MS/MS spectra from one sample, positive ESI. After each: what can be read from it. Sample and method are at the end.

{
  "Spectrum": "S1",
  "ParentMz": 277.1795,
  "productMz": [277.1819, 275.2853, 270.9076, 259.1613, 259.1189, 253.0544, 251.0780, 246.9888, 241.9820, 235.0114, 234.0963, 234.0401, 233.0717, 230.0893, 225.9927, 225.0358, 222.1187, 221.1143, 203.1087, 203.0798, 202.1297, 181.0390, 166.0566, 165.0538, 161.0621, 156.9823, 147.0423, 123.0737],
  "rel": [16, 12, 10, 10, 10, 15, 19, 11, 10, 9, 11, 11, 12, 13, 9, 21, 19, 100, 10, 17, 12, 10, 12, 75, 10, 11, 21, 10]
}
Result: Tentative composition C17H25O3+. Much of the strong signal is not assigned to this ion. Observed at 325 s.

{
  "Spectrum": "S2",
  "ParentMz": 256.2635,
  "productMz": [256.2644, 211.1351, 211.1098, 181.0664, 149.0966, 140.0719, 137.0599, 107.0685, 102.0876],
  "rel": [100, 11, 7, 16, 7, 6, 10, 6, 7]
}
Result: Tentative composition C16H34NO+. A better scan would help confirm this. Observed at 415 s.

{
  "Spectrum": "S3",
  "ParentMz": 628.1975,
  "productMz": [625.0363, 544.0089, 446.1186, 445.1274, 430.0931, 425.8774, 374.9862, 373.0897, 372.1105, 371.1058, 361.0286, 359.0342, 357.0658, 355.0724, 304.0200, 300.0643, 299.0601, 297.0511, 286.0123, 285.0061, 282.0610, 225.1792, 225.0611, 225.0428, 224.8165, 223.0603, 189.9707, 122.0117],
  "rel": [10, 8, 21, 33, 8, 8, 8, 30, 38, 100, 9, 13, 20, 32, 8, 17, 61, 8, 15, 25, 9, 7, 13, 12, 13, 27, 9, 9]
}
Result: Likely siloxane background ion. A better scan would help confirm this. Observed at 479 s.

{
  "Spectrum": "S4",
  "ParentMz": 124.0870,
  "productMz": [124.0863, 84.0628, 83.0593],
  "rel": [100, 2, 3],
  "annotation": ["precursor", "", "C4H7N2+"]
}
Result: The ion is C6H10N3+. A better scan would help confirm this. Observed at 490 s.

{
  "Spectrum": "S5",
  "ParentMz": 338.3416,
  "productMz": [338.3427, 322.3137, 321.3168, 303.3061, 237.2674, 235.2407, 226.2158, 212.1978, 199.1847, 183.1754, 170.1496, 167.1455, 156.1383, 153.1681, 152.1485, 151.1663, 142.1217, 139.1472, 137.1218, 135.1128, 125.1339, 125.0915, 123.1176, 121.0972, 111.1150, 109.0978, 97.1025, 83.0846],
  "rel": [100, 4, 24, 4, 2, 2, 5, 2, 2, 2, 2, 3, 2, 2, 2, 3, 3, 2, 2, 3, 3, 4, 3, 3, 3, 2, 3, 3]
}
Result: The ion is C22H44NO+. Observed at 492 s.

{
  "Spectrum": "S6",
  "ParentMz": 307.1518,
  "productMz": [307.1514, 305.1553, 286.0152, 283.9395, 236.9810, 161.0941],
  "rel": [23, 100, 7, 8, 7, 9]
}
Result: Tentative composition C15H24NaO5+. Much of the strong signal is not assigned to this ion. Observed at 498 s.

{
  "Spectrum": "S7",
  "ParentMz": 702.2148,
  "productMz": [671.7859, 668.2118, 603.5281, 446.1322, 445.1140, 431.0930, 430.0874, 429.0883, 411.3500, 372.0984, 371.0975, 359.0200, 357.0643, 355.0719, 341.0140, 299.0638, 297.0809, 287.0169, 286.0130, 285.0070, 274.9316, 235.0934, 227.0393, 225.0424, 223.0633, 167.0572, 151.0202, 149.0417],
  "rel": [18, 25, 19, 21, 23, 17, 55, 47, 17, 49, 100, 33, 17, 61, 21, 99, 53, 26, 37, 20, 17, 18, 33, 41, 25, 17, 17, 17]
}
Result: Likely siloxane background ion. A better scan would help confirm this. Observed at 504 s.

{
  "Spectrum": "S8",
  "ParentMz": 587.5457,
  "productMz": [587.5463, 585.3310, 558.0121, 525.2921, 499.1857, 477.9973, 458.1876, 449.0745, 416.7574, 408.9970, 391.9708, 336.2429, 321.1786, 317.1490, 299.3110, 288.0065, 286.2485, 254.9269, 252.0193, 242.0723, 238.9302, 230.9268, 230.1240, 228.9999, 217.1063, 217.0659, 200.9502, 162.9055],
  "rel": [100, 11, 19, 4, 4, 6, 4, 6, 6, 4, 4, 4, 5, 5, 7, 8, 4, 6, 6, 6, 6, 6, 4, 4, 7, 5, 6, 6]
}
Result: Tentative composition C36H72N2NaO2+. This ion alone may not settle the call. Observed at 523 s.

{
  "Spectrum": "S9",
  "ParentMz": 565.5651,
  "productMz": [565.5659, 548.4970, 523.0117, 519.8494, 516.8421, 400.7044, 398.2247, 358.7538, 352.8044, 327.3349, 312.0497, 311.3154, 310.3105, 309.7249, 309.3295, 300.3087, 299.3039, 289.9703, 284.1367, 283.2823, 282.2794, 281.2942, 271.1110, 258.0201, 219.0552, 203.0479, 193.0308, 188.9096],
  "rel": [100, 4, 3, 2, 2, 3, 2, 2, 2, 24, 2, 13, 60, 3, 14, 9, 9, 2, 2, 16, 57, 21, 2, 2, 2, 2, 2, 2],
  "annotation": ["precursor", "", "", "", "", "", "", "", "", "C20H43N2O+", "", "", "C20H40NO+", "", "", "", "C18H39N2O+", "", "", "", "C18H36NO+", "C18H37N2+", "", "", "", "", "", ""]
}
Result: [M+H]+ of C36H72N2O2; a weak lead is N-[2-(hexadecanoylamino)ethyl]octadecanamide, CCCCCCCCCCCCCCCCCC(=O)NCCNC(=O)CCCCCCCCCCCCCCC or something close to it. A better scan would help confirm this. Observed at 528 s.
Structure candidates for C36H72N2O2 [M+H]+, most likely first: N-[2-(hexadecanoylamino)ethyl]octadecanamide, CCCCCCCCCCCCCCCCCC(=O)NCCNC(=O)CCCCCCCCCCCCCCC: 0.69; other: 0.31

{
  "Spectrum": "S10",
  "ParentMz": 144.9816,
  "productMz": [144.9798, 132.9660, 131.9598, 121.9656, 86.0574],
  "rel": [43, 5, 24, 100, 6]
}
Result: Likely formula C2H6ClO3P ([M+H]+, ion C2H7ClO3P+). Much of the strong signal is not assigned to this ion. Observed at 550 s.

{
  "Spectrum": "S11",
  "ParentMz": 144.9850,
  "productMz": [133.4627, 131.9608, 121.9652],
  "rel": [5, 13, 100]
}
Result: Likely inorganic or metal-containing ion. A better scan would help confirm this. Observed at 552 s.

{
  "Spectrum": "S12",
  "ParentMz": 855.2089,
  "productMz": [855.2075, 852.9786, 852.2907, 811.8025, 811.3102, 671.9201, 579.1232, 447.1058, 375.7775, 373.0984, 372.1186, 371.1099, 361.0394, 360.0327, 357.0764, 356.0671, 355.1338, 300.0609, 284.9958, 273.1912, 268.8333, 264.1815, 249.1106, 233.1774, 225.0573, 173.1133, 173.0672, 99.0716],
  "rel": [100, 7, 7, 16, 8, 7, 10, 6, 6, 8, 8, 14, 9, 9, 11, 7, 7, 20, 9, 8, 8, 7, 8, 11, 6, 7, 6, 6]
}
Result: Tentative composition C42H40NaO18+. A better scan would help confirm this. Observed at 555 s.

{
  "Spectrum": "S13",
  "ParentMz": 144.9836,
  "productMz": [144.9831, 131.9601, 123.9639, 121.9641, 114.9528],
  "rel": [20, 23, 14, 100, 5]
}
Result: Tentative composition C5H2N2NaS+. A better scan would help confirm this. Much of the strong signal is not assigned to this ion. Observed at 582 s.

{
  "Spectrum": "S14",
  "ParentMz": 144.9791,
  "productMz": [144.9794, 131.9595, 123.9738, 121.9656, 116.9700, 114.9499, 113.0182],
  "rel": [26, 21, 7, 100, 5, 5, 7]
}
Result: Likely inorganic or metal-containing ion. A better scan would help confirm this. Observed at 590 s.

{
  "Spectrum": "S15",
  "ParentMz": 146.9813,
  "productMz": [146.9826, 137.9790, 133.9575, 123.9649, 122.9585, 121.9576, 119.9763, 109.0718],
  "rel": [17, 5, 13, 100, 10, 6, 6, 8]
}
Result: Likely inorganic or metal-containing ion. Observed at 591 s.

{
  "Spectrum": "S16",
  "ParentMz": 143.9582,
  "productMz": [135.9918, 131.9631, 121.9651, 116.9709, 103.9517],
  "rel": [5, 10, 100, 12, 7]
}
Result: Likely inorganic or metal-containing ion. A better scan would help confirm this. Observed at 593 s.

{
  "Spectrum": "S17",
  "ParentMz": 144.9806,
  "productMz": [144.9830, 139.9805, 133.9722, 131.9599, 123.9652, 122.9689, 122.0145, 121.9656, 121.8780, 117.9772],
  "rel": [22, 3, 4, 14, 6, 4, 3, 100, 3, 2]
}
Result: Likely inorganic or metal-containing ion. Observed at 599 s.

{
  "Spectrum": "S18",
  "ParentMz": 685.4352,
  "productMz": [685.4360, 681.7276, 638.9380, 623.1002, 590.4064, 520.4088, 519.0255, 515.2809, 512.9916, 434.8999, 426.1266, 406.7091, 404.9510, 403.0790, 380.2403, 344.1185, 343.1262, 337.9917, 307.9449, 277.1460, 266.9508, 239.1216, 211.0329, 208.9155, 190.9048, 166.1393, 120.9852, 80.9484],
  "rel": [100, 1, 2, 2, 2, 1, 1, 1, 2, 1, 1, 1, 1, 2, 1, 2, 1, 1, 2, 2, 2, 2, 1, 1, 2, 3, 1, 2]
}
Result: The ion is C42H63NaO4P+. This ion alone may not settle the call. Observed at 599 s.

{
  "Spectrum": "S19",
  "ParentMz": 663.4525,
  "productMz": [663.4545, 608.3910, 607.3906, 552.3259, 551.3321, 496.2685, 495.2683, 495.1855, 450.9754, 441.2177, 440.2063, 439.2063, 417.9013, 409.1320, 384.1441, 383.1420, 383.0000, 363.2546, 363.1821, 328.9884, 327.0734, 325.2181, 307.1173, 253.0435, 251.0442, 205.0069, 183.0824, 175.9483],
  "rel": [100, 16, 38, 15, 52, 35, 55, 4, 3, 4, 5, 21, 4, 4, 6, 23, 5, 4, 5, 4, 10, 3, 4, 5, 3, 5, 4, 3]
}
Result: The ion is C42H64O4P+. A better scan would help confirm this. Observed at 601 s.

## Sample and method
Sample metadata: a blank or control run
